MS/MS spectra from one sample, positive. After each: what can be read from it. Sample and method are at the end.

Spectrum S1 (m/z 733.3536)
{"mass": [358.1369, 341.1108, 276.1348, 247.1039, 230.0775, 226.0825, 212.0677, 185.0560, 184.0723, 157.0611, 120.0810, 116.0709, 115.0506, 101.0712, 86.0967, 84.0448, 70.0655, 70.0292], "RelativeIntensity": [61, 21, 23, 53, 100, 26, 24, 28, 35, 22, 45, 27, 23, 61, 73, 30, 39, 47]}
Low-mass fragments fit 157.0611 C6H9N2O3+, 120.0810 C8H10N+, 116.0709 C5H10NO2+, 115.0506 C4H7N2O2+, 101.0712 C4H9N2O+, 86.0967 C5H12N+, 84.0448 C4H6NO+, 70.0655 C4H8N+, 70.0292 C3H4NO+. Often a marker: 120.0810 (phenylalanine immonium), 84.0448 (glutamate or glutamine fragment), 70.0655 (proline immonium); isomers are possible. Retention time: 5.4 min.

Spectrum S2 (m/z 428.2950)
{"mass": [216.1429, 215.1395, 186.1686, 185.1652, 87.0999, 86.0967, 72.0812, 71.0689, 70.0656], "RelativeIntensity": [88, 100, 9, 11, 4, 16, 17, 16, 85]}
C21H39N4O5+; most likely C21H38N4O5 as [M+H]+. No structure assigned. Likely class: Polypeptides. What was isolated is the M+1 isotope of that ion. Confidence 0.88. Retention time: 4.0 min.

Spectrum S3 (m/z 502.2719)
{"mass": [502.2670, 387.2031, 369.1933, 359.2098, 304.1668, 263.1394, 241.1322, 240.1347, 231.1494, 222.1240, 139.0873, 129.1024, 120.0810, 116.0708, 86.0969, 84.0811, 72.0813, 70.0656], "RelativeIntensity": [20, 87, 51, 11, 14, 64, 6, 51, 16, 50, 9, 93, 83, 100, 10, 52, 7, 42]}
Low-mass fragments fit 129.1024 C6H13N2O+, 120.0810 C8H10N+, 116.0708 C5H10NO2+, 86.0969 C5H12N+, 84.0811 C5H10N+, 72.0813 C4H10N+, 70.0656 C4H8N+. Often a marker: 120.0810 (phenylalanine immonium), 84.0811 (lysine or pipecolate immonium), 70.0656 (proline immonium); isomers are possible. Retention time: 4.0 min.

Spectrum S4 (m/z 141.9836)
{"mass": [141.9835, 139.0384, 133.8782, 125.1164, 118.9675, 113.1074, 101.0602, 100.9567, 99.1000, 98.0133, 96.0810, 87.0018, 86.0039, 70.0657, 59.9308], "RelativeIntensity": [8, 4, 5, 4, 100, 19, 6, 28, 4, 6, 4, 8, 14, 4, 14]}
No annotation. Retention time: 9.9 min.

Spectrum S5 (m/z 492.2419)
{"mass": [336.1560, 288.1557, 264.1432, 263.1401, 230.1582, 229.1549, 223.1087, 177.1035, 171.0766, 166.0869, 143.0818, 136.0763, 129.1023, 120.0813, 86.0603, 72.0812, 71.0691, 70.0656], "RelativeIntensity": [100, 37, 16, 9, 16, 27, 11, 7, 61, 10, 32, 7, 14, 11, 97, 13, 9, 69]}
Low-mass fragments fit 171.0766 C7H11N2O3+, 166.0869 C9H12NO2+, 143.0818 C6H11N2O2+, 136.0763 C8H10NO+, 129.1023 C6H13N2O+, 120.0813 C8H10N+, 86.0603 C4H8NO+, 72.0812 C4H10N+, 70.0656 C4H8N+. Often a marker: 70.0656 (proline immonium); isomers are possible. Retention time: 4.2 min.

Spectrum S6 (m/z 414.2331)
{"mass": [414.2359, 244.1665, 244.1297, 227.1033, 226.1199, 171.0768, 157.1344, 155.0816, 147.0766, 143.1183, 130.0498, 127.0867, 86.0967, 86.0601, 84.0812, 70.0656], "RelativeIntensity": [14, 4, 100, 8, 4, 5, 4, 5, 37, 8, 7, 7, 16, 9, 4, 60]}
Low-mass fragments fit 171.0768 C7H11N2O3+, 147.0766 C5H11N2O3+, 143.1183 C7H15N2O+, 130.0498 C5H8NO3+, 127.0867 C6H11N2O+, 86.0967 C5H12N+, 86.0601 C4H8NO+, 70.0656 C4H8N+. Often a marker: 86.0967 (leucine or isoleucine immonium), 70.0656 (proline immonium); isomers are possible. Retention time: 1.3 min.

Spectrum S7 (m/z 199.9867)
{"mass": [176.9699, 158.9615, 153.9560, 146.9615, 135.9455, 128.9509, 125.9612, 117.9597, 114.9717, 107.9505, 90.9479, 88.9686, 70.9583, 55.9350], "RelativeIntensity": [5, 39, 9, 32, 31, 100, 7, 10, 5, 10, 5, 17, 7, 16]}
Reads as inorganic or metal-containing ion. Confidence 0.80. Retention time: 7.0 min.

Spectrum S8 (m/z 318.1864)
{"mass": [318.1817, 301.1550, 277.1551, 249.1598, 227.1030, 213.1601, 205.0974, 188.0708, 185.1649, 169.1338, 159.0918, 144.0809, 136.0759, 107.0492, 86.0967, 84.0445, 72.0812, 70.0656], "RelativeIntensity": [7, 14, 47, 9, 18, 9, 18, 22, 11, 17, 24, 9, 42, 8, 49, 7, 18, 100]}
Low-mass fragments fit 169.1338 C9H17N2O+, 144.0809 C10H10N+, 136.0759 C8H10NO+, 107.0492 C7H7O+, 86.0967 C5H12N+, 84.0445 C4H6NO+, 72.0812 C4H10N+, 70.0656 C4H8N+. Often a marker: 136.0759 (tyrosine immonium), 86.0967 (leucine or isoleucine immonium), 70.0656 (proline immonium); isomers are possible. Retention time: 4.2 min.

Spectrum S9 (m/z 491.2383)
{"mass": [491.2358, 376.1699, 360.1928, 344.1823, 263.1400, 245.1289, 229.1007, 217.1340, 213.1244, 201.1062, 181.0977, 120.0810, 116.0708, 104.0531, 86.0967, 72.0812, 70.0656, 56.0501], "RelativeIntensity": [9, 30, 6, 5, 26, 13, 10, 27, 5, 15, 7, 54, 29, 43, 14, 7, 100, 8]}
Low-mass fragments fit 120.0810 C8H10N+, 116.0708 C5H10NO2+, 86.0967 C5H12N+, 72.0812 C4H10N+, 70.0656 C4H8N+. Often a marker: 120.0810 (phenylalanine immonium), 70.0656 (proline immonium); isomers are possible. Retention time: 4.7 min.

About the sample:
Species: Roseburia inulinivorans
Instrument: Q Exactive
Medium: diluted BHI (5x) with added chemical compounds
Setting: anaerobic culture
Extract: methanol-water (1:1)
Time: 120 h
Method: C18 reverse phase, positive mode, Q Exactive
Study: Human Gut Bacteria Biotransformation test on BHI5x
